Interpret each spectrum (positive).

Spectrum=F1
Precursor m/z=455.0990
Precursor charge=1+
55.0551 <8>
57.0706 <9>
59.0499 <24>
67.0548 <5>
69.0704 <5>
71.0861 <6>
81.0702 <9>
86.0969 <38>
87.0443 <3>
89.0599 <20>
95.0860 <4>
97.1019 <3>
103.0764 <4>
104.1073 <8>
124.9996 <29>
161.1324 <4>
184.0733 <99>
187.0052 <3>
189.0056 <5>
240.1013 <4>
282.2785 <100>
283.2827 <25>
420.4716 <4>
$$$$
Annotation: Low-mass fragments fit 104.1073 C5H14NO+, 89.0599 C4H9O2+, 86.0969 C5H12N+, 81.0702 C6H9+, 71.0861 C5H11+, 69.0704 C5H9+, 59.0499 C3H7O+, 57.0706 C4H9+, 55.0551 C4H7+. Often a marker: 89.0599 (polyethylene glycol unit); isomers are possible. Observed at 423 s.

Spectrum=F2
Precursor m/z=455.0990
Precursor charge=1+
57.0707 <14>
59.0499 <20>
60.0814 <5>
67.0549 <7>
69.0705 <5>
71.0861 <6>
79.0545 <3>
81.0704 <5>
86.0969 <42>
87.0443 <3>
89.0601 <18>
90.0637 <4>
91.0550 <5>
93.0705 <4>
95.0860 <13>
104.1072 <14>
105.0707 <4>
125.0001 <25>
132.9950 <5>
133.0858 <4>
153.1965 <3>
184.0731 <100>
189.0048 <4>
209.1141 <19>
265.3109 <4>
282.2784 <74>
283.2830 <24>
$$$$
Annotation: Low-mass fragments fit 104.1072 C5H14NO+, 95.0860 C7H11+, 89.0601 C4H9O2+, 86.0969 C5H12N+, 81.0704 C6H9+, 71.0861 C5H11+, 69.0705 C5H9+, 67.0549 C5H7+, 60.0814 C3H10N+, 59.0499 C3H7O+, 57.0707 C4H9+. Often a marker: 89.0601 (polyethylene glycol unit); isomers are possible. Observed at 424 s.

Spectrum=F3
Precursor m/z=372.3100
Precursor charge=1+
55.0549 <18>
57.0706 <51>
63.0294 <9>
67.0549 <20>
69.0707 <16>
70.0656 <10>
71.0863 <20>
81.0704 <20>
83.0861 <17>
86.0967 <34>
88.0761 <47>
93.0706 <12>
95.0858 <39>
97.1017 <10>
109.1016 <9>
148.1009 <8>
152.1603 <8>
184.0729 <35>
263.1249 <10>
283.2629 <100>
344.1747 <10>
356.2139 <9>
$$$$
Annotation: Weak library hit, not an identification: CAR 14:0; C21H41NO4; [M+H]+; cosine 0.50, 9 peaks. Formula candidates: C21H42NO4+, score 0.77. If C21H42NO4+: peaks explained: 283.2629 C18H35O2+, 109.1016 C8H13+, 97.1017 C7H13+, 95.0858 C7H11+, 93.0706 C7H9+, 83.0861 C6H11+, 81.0704 C6H9+, 71.0863 C5H11+, 69.0707 C5H9+, 67.0549 C5H7+, 57.0706 C4H9+, 55.0549 C4H7+. Observed at 423 s.

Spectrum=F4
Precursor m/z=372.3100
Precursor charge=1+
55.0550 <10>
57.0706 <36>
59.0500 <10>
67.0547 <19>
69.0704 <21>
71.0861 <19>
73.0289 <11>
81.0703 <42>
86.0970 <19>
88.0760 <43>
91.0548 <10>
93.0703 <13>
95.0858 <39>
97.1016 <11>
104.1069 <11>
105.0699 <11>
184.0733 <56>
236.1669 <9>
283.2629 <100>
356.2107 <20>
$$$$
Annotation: Low-mass fragments fit 104.1069 C5H14NO+, 97.1016 C7H13+, 95.0858 C7H11+, 93.0703 C7H9+, 91.0548 C7H7+, 88.0760 C4H10NO+, 86.0970 C5H12N+, 81.0703 C6H9+, 73.0289 C3H5O2+, 71.0861 C5H11+, 69.0704 C5H9+, 67.0547 C5H7+, 59.0500 C3H7O+, 57.0706 C4H9+, 55.0550 C4H7+. Observed at 424 s.

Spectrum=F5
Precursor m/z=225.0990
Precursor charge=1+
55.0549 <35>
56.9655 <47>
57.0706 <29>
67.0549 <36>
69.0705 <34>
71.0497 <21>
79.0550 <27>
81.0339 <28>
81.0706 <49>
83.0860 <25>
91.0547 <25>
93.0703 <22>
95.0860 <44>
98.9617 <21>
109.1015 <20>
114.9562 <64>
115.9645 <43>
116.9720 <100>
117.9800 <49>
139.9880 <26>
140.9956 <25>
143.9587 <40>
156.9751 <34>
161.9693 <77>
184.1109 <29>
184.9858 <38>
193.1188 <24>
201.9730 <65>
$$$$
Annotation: Reads as inorganic or metal-containing ion. A better scan would help confirm this. Observed at 425 s.

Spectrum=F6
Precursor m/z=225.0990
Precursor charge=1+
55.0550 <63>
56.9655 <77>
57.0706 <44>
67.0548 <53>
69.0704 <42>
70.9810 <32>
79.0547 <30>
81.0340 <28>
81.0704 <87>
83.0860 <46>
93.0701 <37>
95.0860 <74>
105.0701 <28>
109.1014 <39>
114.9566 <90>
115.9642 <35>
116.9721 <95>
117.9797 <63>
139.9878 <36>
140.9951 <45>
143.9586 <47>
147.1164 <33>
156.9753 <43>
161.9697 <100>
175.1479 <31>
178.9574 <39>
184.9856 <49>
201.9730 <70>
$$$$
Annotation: Reads as inorganic or metal-containing ion. A better scan would help confirm this. Observed at 423 s.

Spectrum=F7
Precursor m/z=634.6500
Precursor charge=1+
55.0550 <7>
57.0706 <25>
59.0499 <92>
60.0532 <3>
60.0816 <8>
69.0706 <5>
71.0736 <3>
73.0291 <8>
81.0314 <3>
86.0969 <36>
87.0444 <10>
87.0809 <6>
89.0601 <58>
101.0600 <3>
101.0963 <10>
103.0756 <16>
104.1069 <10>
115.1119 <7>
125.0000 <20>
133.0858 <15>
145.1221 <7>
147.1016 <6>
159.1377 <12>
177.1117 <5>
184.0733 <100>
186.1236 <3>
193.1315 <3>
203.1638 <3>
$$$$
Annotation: Low-mass fragments fit 104.1069 C5H14NO+, 89.0601 C4H9O2+, 87.0444 C4H7O2+, 86.0969 C5H12N+, 73.0291 C3H5O2+, 60.0816 C3H10N+, 59.0499 C3H7O+, 57.0706 C4H9+, 55.0550 C4H7+. Often a marker: 89.0601 (polyethylene glycol unit); isomers are possible. Observed at 424 s.

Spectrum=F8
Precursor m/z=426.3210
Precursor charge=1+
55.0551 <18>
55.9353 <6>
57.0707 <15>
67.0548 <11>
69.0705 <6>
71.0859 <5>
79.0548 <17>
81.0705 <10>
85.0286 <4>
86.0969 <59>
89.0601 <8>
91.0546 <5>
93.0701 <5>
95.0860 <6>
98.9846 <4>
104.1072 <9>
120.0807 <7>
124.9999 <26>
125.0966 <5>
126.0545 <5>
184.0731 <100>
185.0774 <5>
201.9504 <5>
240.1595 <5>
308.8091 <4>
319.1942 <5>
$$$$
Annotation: Low-mass fragments fit 104.1072 C5H14NO+, 95.0860 C7H11+, 93.0701 C7H9+, 89.0601 C4H9O2+, 86.0969 C5H12N+, 81.0705 C6H9+, 79.0548 C6H7+, 69.0705 C5H9+, 67.0548 C5H7+, 57.0707 C4H9+, 55.0551 C4H7+. Observed at 422 s.

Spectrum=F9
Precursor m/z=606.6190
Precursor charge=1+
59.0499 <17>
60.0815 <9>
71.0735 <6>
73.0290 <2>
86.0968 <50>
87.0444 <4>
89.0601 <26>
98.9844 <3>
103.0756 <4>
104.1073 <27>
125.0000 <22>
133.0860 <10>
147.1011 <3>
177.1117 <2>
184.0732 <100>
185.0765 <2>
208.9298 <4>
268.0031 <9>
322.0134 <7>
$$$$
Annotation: Low-mass fragments fit 104.1073 C5H14NO+, 89.0601 C4H9O2+, 86.0968 C5H12N+, 60.0815 C3H10N+, 59.0499 C3H7O+. Often a marker: 104.1073 (choline), 89.0601 (polyethylene glycol unit); isomers are possible. Observed at 423 s.

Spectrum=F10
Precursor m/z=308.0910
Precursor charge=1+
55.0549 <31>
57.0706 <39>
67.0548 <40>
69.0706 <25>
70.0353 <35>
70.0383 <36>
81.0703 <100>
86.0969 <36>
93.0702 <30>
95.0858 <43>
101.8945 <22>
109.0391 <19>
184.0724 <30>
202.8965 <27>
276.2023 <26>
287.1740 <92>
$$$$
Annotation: Low-mass fragments fit 95.0858 C7H11+, 93.0702 C7H9+, 86.0969 C5H12N+, 81.0703 C6H9+, 69.0706 C5H9+, 67.0548 C5H7+, 57.0706 C4H9+, 55.0549 C4H7+. Observed at 423 s.

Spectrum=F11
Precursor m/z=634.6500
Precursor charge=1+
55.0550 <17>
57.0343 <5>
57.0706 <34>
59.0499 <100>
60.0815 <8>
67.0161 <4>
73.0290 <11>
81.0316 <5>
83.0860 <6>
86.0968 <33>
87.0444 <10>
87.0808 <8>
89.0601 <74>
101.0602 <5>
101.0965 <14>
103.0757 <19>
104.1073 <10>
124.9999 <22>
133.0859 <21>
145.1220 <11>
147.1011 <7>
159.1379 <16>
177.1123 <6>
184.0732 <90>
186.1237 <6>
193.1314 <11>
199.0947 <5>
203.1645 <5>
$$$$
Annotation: Low-mass fragments fit 104.1073 C5H14NO+, 89.0601 C4H9O2+, 87.0444 C4H7O2+, 86.0968 C5H12N+, 83.0860 C6H11+, 73.0290 C3H5O2+, 60.0815 C3H10N+, 59.0499 C3H7O+, 57.0706 C4H9+, 55.0550 C4H7+. Often a marker: 89.0601 (polyethylene glycol unit); isomers are possible. Observed at 423 s.

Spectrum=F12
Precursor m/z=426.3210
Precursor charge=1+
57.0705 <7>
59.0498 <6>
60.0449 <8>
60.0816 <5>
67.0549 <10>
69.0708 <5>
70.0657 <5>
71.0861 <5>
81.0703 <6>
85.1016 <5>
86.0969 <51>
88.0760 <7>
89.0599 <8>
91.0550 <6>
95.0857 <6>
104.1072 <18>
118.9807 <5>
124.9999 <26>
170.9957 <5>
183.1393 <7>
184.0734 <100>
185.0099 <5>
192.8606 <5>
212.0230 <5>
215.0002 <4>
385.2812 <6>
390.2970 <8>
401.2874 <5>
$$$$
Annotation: Low-mass fragments fit 104.1072 C5H14NO+, 95.0857 C7H11+, 91.0550 C7H7+, 89.0599 C4H9O2+, 88.0760 C4H10NO+, 86.0969 C5H12N+, 85.1016 C6H13+, 81.0703 C6H9+, 71.0861 C5H11+, 67.0549 C5H7+, 60.0449 C2H6NO+, 59.0498 C3H7O+, 57.0705 C4H9+. Often a marker: 104.1072 (choline); isomers are possible. Observed at 424 s.

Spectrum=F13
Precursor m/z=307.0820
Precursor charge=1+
55.0550 <31> (C4H7+)
57.0707 <11> (C4H9+)
59.0499 <28> (C3H7O+)
67.0548 <54> (C5H7+)
69.0706 <35> (C5H9+)
70.0807 <27>
79.0549 <49> (C6H7+)
81.0703 <61> (C6H9+)
83.0497 <10> (C5H7O+)
83.0862 <14>
91.0545 <38> (C7H7+)
93.0702 <65> (C7H9+)
95.0495 <10> (C6H7O+)
95.0859 <56> (C7H11+)
97.0652 <14> (C6H9O+)
101.0601 <45> (C5H9O2+)
104.1073 <14>
105.0700 <40> (C8H9+)
107.0494 <28> (C7H7O+)
107.0858 <39> (C8H11+)
119.0858 <11> (C9H11+)
121.0650 <41> (C8H9O+)
129.0544 <45> (C6H9O3+)
131.0857 <14> (C10H11+)
133.1013 <12>
145.1009 <24> (C11H13+)
257.1893 <13>
275.2005 <100>
$$$$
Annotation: Ion formula probably C15H15O7+. The call may need more than this one scan. Observed at 425 s.

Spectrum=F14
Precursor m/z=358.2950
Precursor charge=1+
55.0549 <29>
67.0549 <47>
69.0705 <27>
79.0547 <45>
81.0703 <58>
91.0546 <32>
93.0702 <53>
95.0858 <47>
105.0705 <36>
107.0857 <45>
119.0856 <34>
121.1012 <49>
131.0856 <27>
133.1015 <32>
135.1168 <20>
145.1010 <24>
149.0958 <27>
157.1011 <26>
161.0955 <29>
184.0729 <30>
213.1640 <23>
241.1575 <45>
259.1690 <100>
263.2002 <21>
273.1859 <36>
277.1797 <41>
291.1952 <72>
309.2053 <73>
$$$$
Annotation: Low-mass fragments fit 133.1015 C10H13+, 107.0857 C8H11+, 105.0705 C8H9+, 95.0858 C7H11+, 93.0702 C7H9+, 91.0546 C7H7+, 81.0703 C6H9+, 79.0547 C6H7+, 69.0705 C5H9+, 67.0549 C5H7+, 55.0549 C4H7+. Often a marker: 91.0546 (benzyl or tropylium); isomers are possible. Observed at 424 s.

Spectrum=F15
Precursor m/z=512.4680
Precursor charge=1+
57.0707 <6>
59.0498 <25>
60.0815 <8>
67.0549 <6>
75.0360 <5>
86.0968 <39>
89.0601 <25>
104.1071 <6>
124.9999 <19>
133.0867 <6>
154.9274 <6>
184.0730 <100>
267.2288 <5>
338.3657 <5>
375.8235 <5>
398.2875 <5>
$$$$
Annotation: Low-mass fragments fit 104.1071 C5H14NO+, 89.0601 C4H9O2+, 86.0968 C5H12N+, 67.0549 C5H7+, 60.0815 C3H10N+, 59.0498 C3H7O+, 57.0707 C4H9+. Often a marker: 89.0601 (polyethylene glycol unit); isomers are possible. Observed at 424 s.

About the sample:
Organism: Papio
MS platform: Q Exactive
Preparation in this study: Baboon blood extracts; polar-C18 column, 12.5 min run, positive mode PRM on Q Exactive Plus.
Material: blood
Method: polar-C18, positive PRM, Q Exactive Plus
Project: Massive UTEP BB Pos PRM 04192019
Accession: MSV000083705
